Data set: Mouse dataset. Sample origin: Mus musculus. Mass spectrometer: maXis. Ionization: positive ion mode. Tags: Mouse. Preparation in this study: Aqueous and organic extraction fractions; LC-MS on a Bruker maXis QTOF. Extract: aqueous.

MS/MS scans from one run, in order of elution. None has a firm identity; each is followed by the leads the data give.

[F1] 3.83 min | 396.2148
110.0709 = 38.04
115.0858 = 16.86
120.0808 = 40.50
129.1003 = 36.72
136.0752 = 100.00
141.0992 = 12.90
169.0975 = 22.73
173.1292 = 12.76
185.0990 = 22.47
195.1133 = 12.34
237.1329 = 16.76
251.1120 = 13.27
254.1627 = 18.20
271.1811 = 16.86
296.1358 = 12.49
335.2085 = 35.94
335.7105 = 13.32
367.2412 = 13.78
Low-mass fragments fit 120.0808 C8H10N+, 115.0858 C5H11N2O+. Formula: undetermined. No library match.

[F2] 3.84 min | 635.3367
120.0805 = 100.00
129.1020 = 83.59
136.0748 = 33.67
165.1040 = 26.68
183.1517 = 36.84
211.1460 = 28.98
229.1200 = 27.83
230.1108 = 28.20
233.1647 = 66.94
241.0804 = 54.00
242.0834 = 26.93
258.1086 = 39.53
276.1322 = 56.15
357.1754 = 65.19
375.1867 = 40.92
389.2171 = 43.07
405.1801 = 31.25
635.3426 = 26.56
Low-mass fragments fit 120.0805 C8H10N+. Formula: undetermined. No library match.

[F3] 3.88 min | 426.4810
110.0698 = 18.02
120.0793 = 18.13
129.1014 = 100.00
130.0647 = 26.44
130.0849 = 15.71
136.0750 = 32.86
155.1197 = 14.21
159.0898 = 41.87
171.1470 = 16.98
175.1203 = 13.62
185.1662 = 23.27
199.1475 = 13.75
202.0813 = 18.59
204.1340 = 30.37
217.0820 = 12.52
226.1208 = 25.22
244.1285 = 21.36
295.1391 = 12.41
Low-mass fragments fit 130.0647 C9H8N+. Formula: undetermined. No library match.

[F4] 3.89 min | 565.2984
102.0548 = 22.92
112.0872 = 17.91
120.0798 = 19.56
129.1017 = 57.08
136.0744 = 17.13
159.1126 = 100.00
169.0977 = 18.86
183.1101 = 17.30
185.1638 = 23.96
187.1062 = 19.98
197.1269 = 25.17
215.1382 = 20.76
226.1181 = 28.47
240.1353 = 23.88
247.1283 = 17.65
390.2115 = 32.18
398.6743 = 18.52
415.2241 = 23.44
Low-mass fragments fit 102.0548 C4H8NO2+. Formula: undetermined. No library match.

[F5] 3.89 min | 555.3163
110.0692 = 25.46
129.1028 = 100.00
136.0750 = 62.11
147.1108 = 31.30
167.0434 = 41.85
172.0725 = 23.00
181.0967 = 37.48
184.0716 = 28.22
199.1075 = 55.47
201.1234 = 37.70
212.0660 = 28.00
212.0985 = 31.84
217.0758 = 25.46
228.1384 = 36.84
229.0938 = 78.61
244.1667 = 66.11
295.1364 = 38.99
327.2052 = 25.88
Low-mass fragments fit 147.1108 C6H15N2O2+, 129.1028 C6H13N2O+. Formula: undetermined. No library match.

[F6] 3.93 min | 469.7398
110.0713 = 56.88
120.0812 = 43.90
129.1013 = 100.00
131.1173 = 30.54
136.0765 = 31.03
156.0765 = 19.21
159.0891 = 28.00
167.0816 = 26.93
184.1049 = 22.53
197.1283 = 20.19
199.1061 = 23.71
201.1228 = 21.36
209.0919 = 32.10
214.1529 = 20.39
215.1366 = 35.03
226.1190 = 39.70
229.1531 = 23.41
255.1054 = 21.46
Low-mass fragments fit 120.0812 C8H10N+. Formula: undetermined. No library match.

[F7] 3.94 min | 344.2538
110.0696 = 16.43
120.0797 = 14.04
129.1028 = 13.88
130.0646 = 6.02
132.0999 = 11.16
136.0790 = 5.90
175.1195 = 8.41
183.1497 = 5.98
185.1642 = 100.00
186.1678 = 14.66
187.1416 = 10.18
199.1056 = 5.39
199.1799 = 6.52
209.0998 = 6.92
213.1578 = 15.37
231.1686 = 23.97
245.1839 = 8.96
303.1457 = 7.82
Tentative composition C17H34N3O4+.
Candidates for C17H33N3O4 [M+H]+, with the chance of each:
- Val-Ile-Ile, CCC(C)C(NC(=O)C(NC(=O)C(N)C(C)C)C(C)CC)C(=O)O: 0.10
- Ile-Val-Leu, CCC(C)C(N)C(=O)NC(C(=O)NC(CC(C)C)C(=O)O)C(C)C: 0.08
- Leu-Val-Ile, CCC(C)C(NC(=O)C(NC(=O)C(N)CC(C)C)C(C)C)C(=O)O: 0.06
- Ile-Val-Ile, CCC(C)C(N)C(=O)NC(C(=O)NC(C(=O)O)C(C)CC)C(C)C: 0.05
- Val-Ile-Leu, CCC(C)C(NC(=O)C(N)C(C)C)C(=O)NC(CC(C)C)C(=O)O: 0.04
- none of these: 0.67
Peak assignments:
- 110.0696 C5H8N3+
- 120.0797 C8H10N+
- 129.1028 C6H13N2O+
- 130.0646 C9H8N+
- 183.1497 C10H19N2O+
- 185.1642 C10H21N2O+
- 199.1056 C9H15N2O3+
- 199.1799 C11H23N2O+
- 213.1578 C11H21N2O2+
- 231.1686 C11H23N2O3+
- 245.1839 C12H25N2O3+ (loss of C5H9NO)

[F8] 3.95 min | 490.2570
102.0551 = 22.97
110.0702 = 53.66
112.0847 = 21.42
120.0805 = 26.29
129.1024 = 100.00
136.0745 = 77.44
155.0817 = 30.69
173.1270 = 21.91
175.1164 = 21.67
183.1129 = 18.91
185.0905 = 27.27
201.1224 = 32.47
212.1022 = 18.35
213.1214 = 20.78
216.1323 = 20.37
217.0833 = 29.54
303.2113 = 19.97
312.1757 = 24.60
Low-mass fragments fit 120.0805 C8H10N+, 102.0551 C4H8NO2+. Formula: undetermined. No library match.

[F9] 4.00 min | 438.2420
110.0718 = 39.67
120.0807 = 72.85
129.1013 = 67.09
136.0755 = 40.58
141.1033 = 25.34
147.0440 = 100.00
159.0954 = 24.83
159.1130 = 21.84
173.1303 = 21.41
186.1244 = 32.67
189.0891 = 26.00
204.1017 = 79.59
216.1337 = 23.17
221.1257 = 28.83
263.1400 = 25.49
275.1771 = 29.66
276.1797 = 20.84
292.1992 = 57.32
Tentative composition C25H32N3O4+. A better scan would help confirm this.
Candidates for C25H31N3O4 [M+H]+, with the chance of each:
- Dicoumaroyl Spermidine, O=C(C=Cc1ccc(O)cc1)NCCCCNCCCNC(=O)C=Cc1ccc(O)cc1: 0.22
- none of these: 0.78
Peak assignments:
- 110.0718 C5H8N3+
- 120.0807 C8H10N+
- 129.1013 C6H13N2O+
- 136.0755 C8H10NO+
- 141.1033 C7H13N2O+
- 147.0440 C9H7O2+
- 159.1130 C7H15N2O2+
- 173.1303 C13H17+
- 204.1017 C12H14NO2+
- 216.1337 C9H18N3O3+
- 221.1257 C12H17N2O2+
- 292.1992 C16H26N3O2+

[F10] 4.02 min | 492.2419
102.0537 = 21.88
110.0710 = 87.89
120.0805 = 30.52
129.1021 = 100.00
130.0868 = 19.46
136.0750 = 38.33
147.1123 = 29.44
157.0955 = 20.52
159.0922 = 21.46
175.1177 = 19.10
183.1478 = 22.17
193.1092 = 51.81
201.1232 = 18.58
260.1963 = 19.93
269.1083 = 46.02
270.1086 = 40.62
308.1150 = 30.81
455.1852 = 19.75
Low-mass fragments fit 120.0805 C8H10N+, 102.0537 C4H8NO2+. Formula: undetermined. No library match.

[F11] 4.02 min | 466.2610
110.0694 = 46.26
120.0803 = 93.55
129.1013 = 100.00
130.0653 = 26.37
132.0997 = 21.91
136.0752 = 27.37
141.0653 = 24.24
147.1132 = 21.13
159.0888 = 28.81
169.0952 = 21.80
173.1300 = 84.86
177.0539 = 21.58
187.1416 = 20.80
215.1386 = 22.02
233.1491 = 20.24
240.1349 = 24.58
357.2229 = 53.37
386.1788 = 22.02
Low-mass fragments fit 130.0653 C9H8N+. Formula: undetermined. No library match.

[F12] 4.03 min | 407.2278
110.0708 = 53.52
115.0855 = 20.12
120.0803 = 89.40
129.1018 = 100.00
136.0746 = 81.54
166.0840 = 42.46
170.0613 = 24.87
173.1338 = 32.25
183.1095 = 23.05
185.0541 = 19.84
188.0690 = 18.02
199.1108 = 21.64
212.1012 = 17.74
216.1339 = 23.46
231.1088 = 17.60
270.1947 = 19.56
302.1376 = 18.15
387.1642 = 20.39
Low-mass fragments fit 120.0803 C8H10N+, 115.0855 C5H11N2O+. Formula: undetermined. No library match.

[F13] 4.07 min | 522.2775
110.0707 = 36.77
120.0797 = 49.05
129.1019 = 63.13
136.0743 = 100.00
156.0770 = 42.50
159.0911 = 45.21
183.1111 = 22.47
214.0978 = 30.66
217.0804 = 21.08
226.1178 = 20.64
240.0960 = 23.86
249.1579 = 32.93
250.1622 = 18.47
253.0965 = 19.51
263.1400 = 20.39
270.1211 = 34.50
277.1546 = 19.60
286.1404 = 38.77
Formula: undetermined. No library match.

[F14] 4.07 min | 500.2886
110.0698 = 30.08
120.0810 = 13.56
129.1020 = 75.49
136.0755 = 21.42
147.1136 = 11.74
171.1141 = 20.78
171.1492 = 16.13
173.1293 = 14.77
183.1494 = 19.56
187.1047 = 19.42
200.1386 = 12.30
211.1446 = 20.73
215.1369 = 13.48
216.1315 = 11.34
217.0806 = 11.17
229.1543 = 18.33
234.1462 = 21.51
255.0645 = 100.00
Low-mass fragments fit 120.0810 C8H10N+. Formula: undetermined. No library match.

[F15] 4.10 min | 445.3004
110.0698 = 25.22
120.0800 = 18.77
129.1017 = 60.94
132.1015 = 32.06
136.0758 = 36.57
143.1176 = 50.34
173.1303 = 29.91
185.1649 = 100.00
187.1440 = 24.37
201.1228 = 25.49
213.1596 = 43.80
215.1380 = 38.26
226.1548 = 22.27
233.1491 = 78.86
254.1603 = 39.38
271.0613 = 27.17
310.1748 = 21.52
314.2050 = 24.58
C21H41N4O6+; most likely C21H40N4O6 as [M+H]+. No structure assigned.
Peak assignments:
- 110.0698 C5H8N3+
- 120.0800 C8H10N+
- 129.1017 C6H13N2O+
- 132.1015 C6H14NO2+
- 136.0758 C8H10NO+
- 143.1176 C7H15N2O+
- 173.1303 C13H17+
- 185.1649 C10H21N2O+
- 187.1440 C9H19N2O2+
- 201.1228 C9H17N2O3+
- 213.1596 C11H21N2O2+
- 215.1380 C10H19N2O3+
- 226.1548 C11H20N3O2+
- 233.1491 C10H21N2O4+
- 254.1603 C10H24NO6+
- 314.2050 C15H28N3O4+

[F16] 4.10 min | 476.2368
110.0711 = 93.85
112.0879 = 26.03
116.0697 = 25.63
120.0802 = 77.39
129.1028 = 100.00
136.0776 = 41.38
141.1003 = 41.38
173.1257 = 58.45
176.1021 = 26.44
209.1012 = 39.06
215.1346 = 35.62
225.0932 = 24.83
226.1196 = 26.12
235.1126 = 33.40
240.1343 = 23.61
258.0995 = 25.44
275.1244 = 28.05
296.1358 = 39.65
Low-mass fragments fit 116.0697 C5H10NO2+. Formula: undetermined. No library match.

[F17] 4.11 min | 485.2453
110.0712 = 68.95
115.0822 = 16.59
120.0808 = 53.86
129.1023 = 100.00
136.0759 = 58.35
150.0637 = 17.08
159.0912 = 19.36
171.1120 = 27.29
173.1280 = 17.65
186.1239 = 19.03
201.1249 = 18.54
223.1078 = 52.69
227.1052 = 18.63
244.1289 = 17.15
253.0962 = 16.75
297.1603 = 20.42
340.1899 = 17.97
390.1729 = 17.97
Low-mass fragments fit 120.0808 C8H10N+. Tentative formulas, best first: C27H37N2O4S+ (96% of fragment height). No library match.

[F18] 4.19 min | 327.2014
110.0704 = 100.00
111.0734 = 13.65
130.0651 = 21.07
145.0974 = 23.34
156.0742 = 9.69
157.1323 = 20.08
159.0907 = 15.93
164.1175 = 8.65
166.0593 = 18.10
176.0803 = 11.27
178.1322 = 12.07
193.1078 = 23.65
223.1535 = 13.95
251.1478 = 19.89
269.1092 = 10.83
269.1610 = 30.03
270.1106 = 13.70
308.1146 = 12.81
Low-mass fragments fit 130.0651 C9H8N+. Tentative formulas, best first: C15H27N4O4+ (79% of fragment height). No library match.

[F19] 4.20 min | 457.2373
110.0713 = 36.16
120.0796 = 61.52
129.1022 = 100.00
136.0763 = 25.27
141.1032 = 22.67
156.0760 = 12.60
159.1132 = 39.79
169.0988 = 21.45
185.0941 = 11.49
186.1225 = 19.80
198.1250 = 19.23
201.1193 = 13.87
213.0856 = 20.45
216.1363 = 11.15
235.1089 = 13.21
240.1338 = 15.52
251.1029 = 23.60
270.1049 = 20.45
Low-mass fragments fit 141.1032 C7H13N2O+. Formula: undetermined. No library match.

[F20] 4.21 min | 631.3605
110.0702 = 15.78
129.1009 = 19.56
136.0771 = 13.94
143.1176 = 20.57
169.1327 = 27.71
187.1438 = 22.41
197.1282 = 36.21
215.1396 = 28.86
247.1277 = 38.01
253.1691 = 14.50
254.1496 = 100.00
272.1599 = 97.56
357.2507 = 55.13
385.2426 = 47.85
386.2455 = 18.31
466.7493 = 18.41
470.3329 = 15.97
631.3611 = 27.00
C28H51N6O10+; most likely C28H50N6O10 as [M+H]+. No structure assigned.
Peak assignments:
- 110.0702 C5H8N3+
- 129.1009 C6H13N2O+
- 143.1176 C7H15N2O+
- 169.1327 C9H17N2O+
- 187.1438 C9H19N2O2+
- 197.1282 C10H17N2O2+
- 215.1396 C10H19N2O3+
- 253.1691 C17H21N2+
- 254.1496 C12H20N3O3+
- 272.1599 C12H22N3O4+
- 631.3611 C28H51N6O10+ precursor

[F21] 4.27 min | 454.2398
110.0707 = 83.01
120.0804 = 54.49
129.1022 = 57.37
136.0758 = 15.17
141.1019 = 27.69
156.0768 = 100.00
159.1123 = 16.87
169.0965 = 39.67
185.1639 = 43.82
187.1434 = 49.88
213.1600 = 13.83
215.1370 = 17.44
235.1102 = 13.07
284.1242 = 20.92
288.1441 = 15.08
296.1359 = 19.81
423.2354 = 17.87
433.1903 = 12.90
Low-mass fragments fit 120.0804 C8H10N+. Formula: undetermined. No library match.

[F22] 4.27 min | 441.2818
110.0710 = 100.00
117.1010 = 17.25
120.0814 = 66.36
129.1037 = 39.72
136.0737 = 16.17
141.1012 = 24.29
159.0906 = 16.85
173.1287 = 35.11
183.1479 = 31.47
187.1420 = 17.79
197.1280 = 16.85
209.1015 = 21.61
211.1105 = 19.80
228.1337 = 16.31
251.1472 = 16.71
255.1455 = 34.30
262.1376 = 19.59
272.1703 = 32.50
Low-mass fragments fit 120.0814 C8H10N+, 117.1010 C5H13N2O+. Formula: undetermined. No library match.

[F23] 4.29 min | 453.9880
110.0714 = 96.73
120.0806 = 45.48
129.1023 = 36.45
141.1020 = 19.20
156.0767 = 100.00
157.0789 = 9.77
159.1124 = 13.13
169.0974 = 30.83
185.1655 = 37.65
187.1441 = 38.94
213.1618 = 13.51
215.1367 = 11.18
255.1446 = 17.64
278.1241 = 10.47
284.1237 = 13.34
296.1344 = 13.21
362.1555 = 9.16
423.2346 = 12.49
Low-mass fragments fit 120.0806 C8H10N+. Formula: undetermined. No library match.

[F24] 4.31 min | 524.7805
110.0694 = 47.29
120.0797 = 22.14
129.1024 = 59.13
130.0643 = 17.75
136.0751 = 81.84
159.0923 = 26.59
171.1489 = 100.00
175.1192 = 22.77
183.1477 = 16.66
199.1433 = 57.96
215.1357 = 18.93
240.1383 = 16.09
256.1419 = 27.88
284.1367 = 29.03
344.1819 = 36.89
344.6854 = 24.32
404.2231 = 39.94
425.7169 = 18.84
Formula: undetermined. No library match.

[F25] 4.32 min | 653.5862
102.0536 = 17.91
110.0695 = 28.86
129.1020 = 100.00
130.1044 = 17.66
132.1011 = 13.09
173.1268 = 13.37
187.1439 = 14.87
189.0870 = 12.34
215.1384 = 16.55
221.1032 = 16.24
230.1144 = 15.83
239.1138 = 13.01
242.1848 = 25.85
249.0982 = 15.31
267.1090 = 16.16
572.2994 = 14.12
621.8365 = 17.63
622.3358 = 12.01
Low-mass fragments fit 102.0536 C4H8NO2+. Formula: undetermined. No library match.
